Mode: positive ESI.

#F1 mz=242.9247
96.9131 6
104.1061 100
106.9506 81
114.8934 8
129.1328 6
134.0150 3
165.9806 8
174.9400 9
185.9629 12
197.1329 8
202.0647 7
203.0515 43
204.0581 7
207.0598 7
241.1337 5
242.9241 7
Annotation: Likely inorganic or metal-containing ion. A better scan would help confirm this. Estimated probability 0.78. tR 0.3 min.

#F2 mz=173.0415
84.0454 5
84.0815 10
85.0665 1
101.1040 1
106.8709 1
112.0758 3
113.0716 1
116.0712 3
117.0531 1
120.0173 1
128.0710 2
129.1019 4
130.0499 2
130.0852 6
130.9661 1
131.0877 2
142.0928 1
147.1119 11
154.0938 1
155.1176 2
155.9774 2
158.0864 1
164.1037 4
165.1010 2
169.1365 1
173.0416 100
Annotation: No confident formula. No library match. tR 0.3 min.

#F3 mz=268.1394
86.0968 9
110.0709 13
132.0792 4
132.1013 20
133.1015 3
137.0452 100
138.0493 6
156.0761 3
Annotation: Ion formula probably C10H22NO7+. Another ion of the same compound would help confirm this. tR 0.5 min.

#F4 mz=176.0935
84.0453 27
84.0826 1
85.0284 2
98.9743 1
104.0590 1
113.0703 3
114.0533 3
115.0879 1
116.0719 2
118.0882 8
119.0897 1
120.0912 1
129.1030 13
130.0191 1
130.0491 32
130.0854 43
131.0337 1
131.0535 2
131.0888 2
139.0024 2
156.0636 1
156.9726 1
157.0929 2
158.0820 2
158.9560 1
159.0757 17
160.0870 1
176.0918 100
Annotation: Fragments with one fitting formula: 85.0284 C4H5O2+. No confident formula. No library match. tR 0.5 min.

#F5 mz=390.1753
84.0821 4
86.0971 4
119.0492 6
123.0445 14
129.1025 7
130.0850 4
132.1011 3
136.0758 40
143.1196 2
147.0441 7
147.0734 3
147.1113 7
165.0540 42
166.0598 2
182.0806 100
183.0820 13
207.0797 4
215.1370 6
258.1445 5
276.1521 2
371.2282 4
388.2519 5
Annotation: Ion formula probably C17H28NO9+. Estimated probability 0.56. tR 0.6 min.
Peak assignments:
86.0971 C5H12N+
119.0492 C8H7O+
123.0445 C7H7O2+
130.0850 C6H12NO2+
136.0758 C8H10NO+
147.0441 C9H7O2+
165.0540 C9H9O3+
182.0806 C9H12NO3+
207.0797 C15H11O+ (loss of C2H17NO8)

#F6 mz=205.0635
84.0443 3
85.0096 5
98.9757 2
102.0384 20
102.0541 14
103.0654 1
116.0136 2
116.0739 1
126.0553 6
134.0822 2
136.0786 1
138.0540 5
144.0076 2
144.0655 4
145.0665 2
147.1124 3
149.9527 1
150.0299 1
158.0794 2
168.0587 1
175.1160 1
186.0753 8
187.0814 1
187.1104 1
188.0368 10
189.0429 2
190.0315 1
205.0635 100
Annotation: Composition C7H13N2O3S+; not identified further. Likely class: Carboxylic acids and derivatives. Estimated probability 0.93. tR 0.6 min.
Peak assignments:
84.0443 C4H6NO+ (loss of C3H7NO2S)
85.0096 C4H5S+ (loss of C3H8N2O3)
102.0541 C4H8NO2+ (loss of C3H5NOS)
126.0553 C6H8NO2+ (loss of CH5NOS)
138.0540 C7H8NO2+ (loss of H5NOS)
144.0655 C6H10NO3+ (loss of CH3NS)
188.0368 C7H10NO3S+ (loss of NH3)
205.0635 C7H13N2O3S+ (precursor)

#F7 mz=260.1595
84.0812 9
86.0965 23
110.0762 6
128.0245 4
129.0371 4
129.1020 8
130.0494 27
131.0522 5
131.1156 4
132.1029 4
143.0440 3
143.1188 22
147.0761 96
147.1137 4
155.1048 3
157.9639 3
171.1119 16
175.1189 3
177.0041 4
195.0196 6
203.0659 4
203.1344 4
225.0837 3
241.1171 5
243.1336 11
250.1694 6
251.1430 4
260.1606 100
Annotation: Likely formula C11H21N3O4 ([M+H]+, ion C11H22N3O4+). Likely class: Carboxylic acids and derivatives. Estimated probability 0.81. tR 0.6 min.
Peak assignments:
84.0812 C5H10N+ (loss of C6H12N2O4)
86.0965 C5H12N+ (loss of C6H10N2O4)
129.1020 C6H13N2O+ (loss of C5H9NO3)
130.0494 C5H8NO3+ (loss of C6H14N2O)
147.0761 C5H11N2O3+ (loss of C6H11NO)
171.1119 C8H15N2O2+ (loss of C3H7NO2)
243.1336 C11H19N2O4+ (loss of NH3)
260.1606 C11H22N3O4+ (precursor)
Ranked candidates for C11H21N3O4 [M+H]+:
leucyl-glutamine, CC(C)CC(N)C(=O)NC(CCC(N)=O)C(=O)O (15%)
other (85%)

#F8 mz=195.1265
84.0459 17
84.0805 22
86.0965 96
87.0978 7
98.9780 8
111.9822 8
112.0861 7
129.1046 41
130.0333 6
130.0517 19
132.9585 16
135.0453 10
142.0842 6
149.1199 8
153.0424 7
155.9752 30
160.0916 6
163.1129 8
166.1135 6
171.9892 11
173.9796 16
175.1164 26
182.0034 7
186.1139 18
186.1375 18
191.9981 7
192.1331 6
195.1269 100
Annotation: Fragments with one fitting formula: 86.0965 C5H12N+. Commonly read as 86.0965 (leucine or isoleucine immonium), though other structures fit. No confident formula. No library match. tR 0.7 min.

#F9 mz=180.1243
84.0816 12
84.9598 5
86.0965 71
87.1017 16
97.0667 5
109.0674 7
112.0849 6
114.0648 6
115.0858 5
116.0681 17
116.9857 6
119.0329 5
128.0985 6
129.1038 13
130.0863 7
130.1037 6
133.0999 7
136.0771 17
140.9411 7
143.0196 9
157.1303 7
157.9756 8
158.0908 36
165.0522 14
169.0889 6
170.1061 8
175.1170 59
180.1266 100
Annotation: Fragments with one fitting formula: 115.0858 C5H11N2O+, 86.0965 C5H12N+. Commonly read as 86.0965 (leucine or isoleucine immonium), though other structures fit. No confident formula. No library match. tR 0.7 min.

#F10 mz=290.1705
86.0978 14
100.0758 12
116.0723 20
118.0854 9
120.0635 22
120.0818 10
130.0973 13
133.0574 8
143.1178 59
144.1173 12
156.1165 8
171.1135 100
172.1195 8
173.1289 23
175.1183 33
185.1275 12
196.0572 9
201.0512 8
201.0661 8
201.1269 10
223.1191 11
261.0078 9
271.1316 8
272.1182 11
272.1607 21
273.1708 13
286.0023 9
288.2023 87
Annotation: Ion formula probably C12H24N3O5+. tR 0.8 min.

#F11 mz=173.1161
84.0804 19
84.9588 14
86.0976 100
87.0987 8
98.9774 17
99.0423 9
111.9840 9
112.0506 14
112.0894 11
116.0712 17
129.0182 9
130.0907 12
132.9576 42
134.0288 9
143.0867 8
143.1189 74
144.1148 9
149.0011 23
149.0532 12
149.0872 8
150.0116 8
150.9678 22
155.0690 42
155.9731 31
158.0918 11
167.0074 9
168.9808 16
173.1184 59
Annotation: Fragments with one fitting formula: 158.0918 C6H12N3O2+, 116.0712 C5H10NO2+. No confident formula. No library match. tR 0.8 min.

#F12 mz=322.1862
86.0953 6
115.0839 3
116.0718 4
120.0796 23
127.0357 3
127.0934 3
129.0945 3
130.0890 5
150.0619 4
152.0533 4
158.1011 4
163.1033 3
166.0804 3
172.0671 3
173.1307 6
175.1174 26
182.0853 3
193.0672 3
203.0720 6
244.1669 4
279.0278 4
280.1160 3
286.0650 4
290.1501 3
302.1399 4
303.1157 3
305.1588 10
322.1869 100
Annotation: Ion formula probably C15H24N5O3+. tR 0.8 min.

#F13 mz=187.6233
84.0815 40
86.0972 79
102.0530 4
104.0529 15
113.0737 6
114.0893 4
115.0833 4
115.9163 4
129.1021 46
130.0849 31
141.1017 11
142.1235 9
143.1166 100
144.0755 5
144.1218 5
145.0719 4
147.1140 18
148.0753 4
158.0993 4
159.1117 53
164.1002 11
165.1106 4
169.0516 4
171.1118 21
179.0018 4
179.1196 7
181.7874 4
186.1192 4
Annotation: No confident formula. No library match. tR 0.9 min.

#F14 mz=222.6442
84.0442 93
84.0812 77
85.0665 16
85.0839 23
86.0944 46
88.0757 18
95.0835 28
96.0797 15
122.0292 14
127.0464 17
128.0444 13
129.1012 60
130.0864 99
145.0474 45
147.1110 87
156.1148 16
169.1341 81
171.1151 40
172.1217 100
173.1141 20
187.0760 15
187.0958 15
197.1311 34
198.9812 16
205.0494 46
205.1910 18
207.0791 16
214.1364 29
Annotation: No confident formula. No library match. tR 0.9 min.

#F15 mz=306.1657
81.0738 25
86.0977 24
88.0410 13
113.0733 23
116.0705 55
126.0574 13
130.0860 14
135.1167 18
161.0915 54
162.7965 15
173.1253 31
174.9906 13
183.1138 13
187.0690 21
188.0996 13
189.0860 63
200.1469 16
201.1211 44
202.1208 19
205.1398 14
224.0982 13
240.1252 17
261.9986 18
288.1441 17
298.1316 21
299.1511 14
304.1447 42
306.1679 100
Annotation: Fragments with one fitting formula: 161.0915 C6H13N2O3+, 135.1167 C10H15+, 116.0705 C5H10NO2+. No confident formula. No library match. tR 1.0 min.

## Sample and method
Species: Mus musculus
Acquired on: maXis
Antibiotics: none
Strain: C57Bl/6
Treatment: high-fat diet
Genotype: wild type
Method: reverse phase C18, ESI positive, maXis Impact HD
Extract: ethanol-water (9:1)
Time: 6 months
Health: NASH, obesity
Material: feces
Title: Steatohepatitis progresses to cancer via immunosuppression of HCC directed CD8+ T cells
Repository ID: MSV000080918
